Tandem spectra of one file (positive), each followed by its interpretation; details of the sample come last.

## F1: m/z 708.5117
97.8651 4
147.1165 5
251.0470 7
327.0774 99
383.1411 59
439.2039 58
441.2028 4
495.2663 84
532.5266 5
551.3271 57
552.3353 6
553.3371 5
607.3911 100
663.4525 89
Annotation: Precursor loses C2H7N to 663.4525. By mass alone: 147.1165 C11H15+. Ranked ion formulas (unconfirmed): C44H71NO4P+, score 0.10. Observed at 878 s.

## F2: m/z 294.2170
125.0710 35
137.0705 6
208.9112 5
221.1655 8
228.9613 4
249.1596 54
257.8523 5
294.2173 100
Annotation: Precursor loses C2H7N to 249.1596. Ranked ion formulas (unconfirmed): C16H28N3O2+, score 0.70. Assuming C16H28N3O2+: assigned ions: 249.1596 C14H21N2O2+, 221.1655 C13H21N2O+, 137.0705 C7H9N2O+, 125.0710 C6H9N2O+. Observed at 893 s.

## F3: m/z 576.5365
79.0546 5 C6H7+
81.0699 9 C6H9+
91.0544 5 C7H7+
93.0699 9 C7H9+
95.0857 11 C7H11+
96.0808 6 C6H10N+
97.0653 4 C6H9O+
97.1011 8 C7H13+
105.0702 16 C8H9+
107.0856 9 C8H11+
108.0809 10 C7H10N+
109.1013 7 C8H13+
113.9890 4
119.0850 7 C9H11+
133.1014 7 C10H13+
147.1166 6 C11H15+
259.2419 25 C19H31+
276.2688 100 C19H34N+
300.2889 20 C18H38NO2+
558.5295 8
Annotation: Ion C37H70NO3+, likely [M+H]+ of C37H69NO3; structure open. Observed at 916 s.

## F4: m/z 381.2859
84.0810 16 C5H10N+
86.0966 10 C5H12N+
95.0855 3 C7H11+
97.0646 1 C6H9O+
109.1014 3 C8H13+
111.0812 2 C7H11O+
112.0758 14 C6H10NO+
119.0854 2 C9H11+
121.1006 2 C9H13+
123.0806 2 C8H11O+
126.0914 17 C7H12NO+
178.0864 2 C10H12NO2+
178.1233 2 C11H16NO+
180.1018 6 C10H14NO2+
206.1180 3 C12H16NO2+ (loss of C8H21N3O)
209.0786 3
225.1602 3 C12H21N2O2+ (loss of C8H16N2O)
234.1123 14
236.1294 3
263.1401 2
279.1709 3 C15H23N2O3+ (loss of C5H14N2)
291.1701 26
318.2164 2 C18H28N3O2+ (loss of C2H9NO)
336.2283 17 C18H30N3O3+ (loss of C2H7N)
340.3586 5
362.8688 2
373.9901 1
381.2866 100 C20H37N4O3+ precursor
Annotation: Ion formula probably C20H37N4O3+. This scan alone may not settle the call. Observed at 864 s.

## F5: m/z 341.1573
97.0645 3 C6H9O+
123.0417 4 C5H8NaO2+
183.0633 14 C7H12NaO4+ (loss of C8H14O3)
197.0784 11 C8H14NaO4+ (loss of C7H12O3)
209.0785 26 C9H14NaO4+ (loss of C6H12O3)
247.0946 3
341.1570 100 C15H26NaO7+ precursor
Annotation: Ion formula probably C15H26NaO7+. Observed at 901 s.

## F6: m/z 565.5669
281.2946 27 C18H37N2+
282.2788 100 C18H36NO+
299.3054 18 C18H39N2O+
309.3255 24 C20H41N2+
310.3099 90 C20H40NO+
310.3463 3
327.3369 19 C20H43N2O+
565.5665 11 C36H73N2O2+ precursor
Annotation: [M+H]+ of C36H72N2O2; probably N-[2-(hexadecanoylamino)ethyl]octadecanamide, CCCCCCCCCCCCCCCCCC(=O)NCCNC(=O)CCCCCCCCCCCCCCC or a near isomer. Class: Fatty Acyls. Observed at 861 s.
Candidates for C36H72N2O2 [M+H]+, with the chance of each: N-[2-(hexadecanoylamino)ethyl]octadecanamide, CCCCCCCCCCCCCCCCCC(=O)NCCNC(=O)CCCCCCCCCCCCCCC: 73%; none of these: 27%

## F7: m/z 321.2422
71.0859 20 C5H11+
79.0544 9 C6H7+
81.0338 10 C5H5O+
81.0700 9 C6H9+
91.0543 8 C7H7+
93.0701 15 C7H9+
95.0490 21 C6H7O+
95.0855 25 C7H11+
97.0647 4
99.0805 8 C6H11O+
107.0854 7 C8H11+
109.1013 9 C8H13+
119.0855 8 C9H11+
123.0802 5 C8H11O+ (loss of C12H22O2)
137.0956 5 C9H13O+ (loss of C11H20O2)
151.1118 100 C10H15O+ (loss of C10H18O2)
165.1274 4 C11H17O+ (loss of C9H16O2)
177.1274 16 C12H17O+ (loss of C8H16O2)
184.0538 4
255.9187 4
275.2003 22 C18H27O2+ (loss of C2H6O)
321.2417 9 C20H33O3+ precursor
Annotation: Ion C20H33O3+, likely [M+H]+ of C20H32O3; structure open. Observed at 867 s.

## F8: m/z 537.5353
281.2944 25 C18H37N2+
282.2787 100 C18H36NO+
299.3054 23 C18H39N2O+
537.5354 6 C34H69N2O2+ precursor
Annotation: [M+H]+ of C34H68N2O2; probably N-[2-(hexadecanoylamino)ethyl]hexadecanamide, CCCCCCCCCCCCCCCC(=O)NCCNC(=O)CCCCCCCCCCCCCCC or a near isomer. Class: Fatty Acyls. Observed at 892 s.
Candidates for C34H68N2O2 [M+H]+, with the chance of each: N-[2-(hexadecanoylamino)ethyl]hexadecanamide, CCCCCCCCCCCCCCCC(=O)NCCNC(=O)CCCCCCCCCCCCCCC: 73%; 2-hexyl-N-[2-(2-hexyldecanoylamino)ethyl]decanamide, CCCCCCCCC(CCCCCC)C(=O)NCCNC(=O)C(CCCCCC)CCCCCCCC: 4%; none of these: 23%

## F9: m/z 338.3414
71.0858 39 C5H11+
72.0812 11 C4H10N+
79.0544 18 C6H7+
81.0701 65 C6H9+
83.0857 100 C6H11+
85.1013 23 C6H13+
86.0599 17 C4H8NO+
93.0699 35 C7H9+
95.0856 68 C7H11+
97.0649 27 C6H9O+
97.1012 92 C7H13+
100.0757 29 C5H10NO+
107.0856 33 C8H11+
109.1012 41 C8H13+
111.0806 26 C7H11O+
111.1170 33 C8H15+
114.0915 26 C6H12NO+
121.1012 42 C9H13+
123.1169 19 C9H15+
125.0961 14 C8H13O+
125.1325 11 C9H17+
128.1071 18 C7H14NO+
135.1169 36 C10H15+
149.1327 28 C11H17+ (loss of C11H27NO)
163.1481 16 C12H19+ (loss of C10H25NO)
303.3043 39 C22H39+ (loss of H2O + NH3)
321.3151 45 C22H41O+ (loss of NH3)
338.3418 93 C22H44NO+ precursor
Annotation: Ion C22H44NO+, likely [M+H]+ of C22H43NO; structure open. Class: Fatty Acyls. Observed at 865 s.

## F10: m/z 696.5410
79.0545 6 C6H7+
81.0701 3
82.0654 2
91.0543 3
93.0699 7 C7H9+
94.0653 10 C6H8N+
95.0858 6 C7H11+
96.0807 3
97.0649 2
107.0859 3
109.1015 3
119.0856 5 C9H11+
121.1011 5 C9H13+
135.1172 2
245.2263 3
250.2527 7 C17H32N+
262.2528 100 C18H32N+
280.2631 3
516.4796 11 C34H62NO2+ (loss of C6H12O6)
518.4920 6 C34H64NO2+ (loss of C6H10O6)
534.4874 5 C34H64NO3+ (loss of C6H10O5)
Annotation: Tentatively the lipid HexCer 34:3;O2 (C40H73NO8, [M+H]+). Observed at 863 s.

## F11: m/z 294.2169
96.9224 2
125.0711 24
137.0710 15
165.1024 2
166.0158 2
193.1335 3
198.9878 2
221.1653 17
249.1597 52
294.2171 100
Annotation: Precursor loses C2H7N to 249.1597. Ranked ion formulas (unconfirmed): C16H28N3O2+, score 0.74. Assuming C16H28N3O2+: main product ions: 249.1597 C14H21N2O2+, 221.1653 C13H21N2O+, 193.1335 C11H17N2O+, 137.0710 C7H9N2O+, 125.0711 C6H9N2O+. Observed at 864 s.

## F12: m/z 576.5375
79.0543 13 C6H7+
81.0700 12 C6H9+
91.0545 7 C7H7+
93.0700 9 C7H9+
94.0652 11 C6H8N+
95.0858 29 C7H11+
96.0809 9 C6H10N+
97.0344 6
97.1013 8 C7H13+
101.8721 5
105.0696 9 C8H9+
107.0856 9 C8H11+
108.0805 6 C7H10N+
109.1014 11 C8H13+
119.0862 7 C9H11+
123.1169 7 C9H15+
147.1168 11 C11H15+
259.2430 13 C19H31+
276.2684 100 C19H34N+
300.2906 12 C18H38NO2+
303.0269 8
359.2945 7
Annotation: Ion C37H70NO3+, likely [M+H]+ of C37H69NO3; structure open. Observed at 909 s.

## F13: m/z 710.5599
79.0544 6 C6H7+
81.0701 7 C6H9+
82.0653 4
83.0856 6 C6H11+
91.0542 4
93.0699 4 C7H9+
94.0652 12 C6H8N+
95.0730 4
95.0854 8 C7H11+
96.0808 5 C6H10N+
107.0855 5 C8H11+
109.1013 5 C8H13+
119.0853 5 C9H11+
121.1012 6 C9H13+
259.2419 6 C19H31+
262.2531 14 C18H32N+
264.2677 4 C18H34N+
272.2588 6 C16H34NO2+
276.2683 100 C19H34N+
294.2786 6 C19H36NO+
496.2708 5
497.2720 4
518.4918 5 C34H64NO2+ (loss of C7H12O6)
530.4925 22 C35H64NO2+ (loss of C6H12O6)
532.5122 10
548.5017 5 C35H66NO3+ (loss of C6H10O5)
609.3975 5
665.4572 5
Annotation: Composition C41H76NO8+; not identified further. Class: Sphingolipids. This scan alone may not settle the call. Observed at 868 s.

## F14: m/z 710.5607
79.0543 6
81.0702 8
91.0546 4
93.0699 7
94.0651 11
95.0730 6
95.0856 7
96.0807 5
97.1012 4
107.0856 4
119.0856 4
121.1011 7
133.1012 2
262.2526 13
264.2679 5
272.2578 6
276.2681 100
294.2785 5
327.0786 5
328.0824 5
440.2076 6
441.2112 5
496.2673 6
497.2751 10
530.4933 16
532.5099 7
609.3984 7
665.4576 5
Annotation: By mass alone: 121.1011 C9H13+, 96.0807 C6H10N+, 95.0856 C7H11+, 94.0651 C6H8N+, 93.0699 C7H9+, 81.0702 C6H9+, 79.0543 C6H7+. Ranked ion formulas (unconfirmed): C38H82NO6P2+, score 0.17. Observed at 869 s.

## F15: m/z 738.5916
79.0545 8 C6H7+
81.0700 7 C6H9+
83.0858 6 C6H11+
91.0541 6 C7H7+
93.0700 6 C7H9+
94.0651 5 C6H8N+
95.0856 6 C7H11+
96.0808 11 C6H10N+
97.1011 6 C7H13+
105.0699 8 C8H9+
107.0856 6 C8H11+
108.0808 7 C7H10N+
109.1011 2
111.1168 2
119.0856 7 C9H11+
121.1010 2
133.1012 7 C10H13+
135.1170 5 C10H15+
147.1169 6 C11H15+
259.2415 17 C19H31+
276.2682 100 C19H34N+
294.2796 7 C19H36NO+
300.2883 8 C18H38NO2+
366.3359 2
396.3471 6 C24H46NO3+
558.5252 14 C37H68NO2+ (loss of C6H12O6)
560.5408 6 C37H70NO2+ (loss of C6H10O6)
Annotation: Ion C43H80NO8+, likely [M+H]+ of C43H79NO8; structure open. This scan alone may not settle the call. Observed at 917 s.

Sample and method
Source: Solanum lycopersicum
Mass spectrometer: Q Exactive
Preparation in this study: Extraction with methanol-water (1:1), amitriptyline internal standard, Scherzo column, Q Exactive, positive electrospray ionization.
Extract: methanol-water (1:1)
Material: Stem
Method: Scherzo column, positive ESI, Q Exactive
Study: Tomato Endophyte Positive Mode
Tags: Tomato, Endophyte
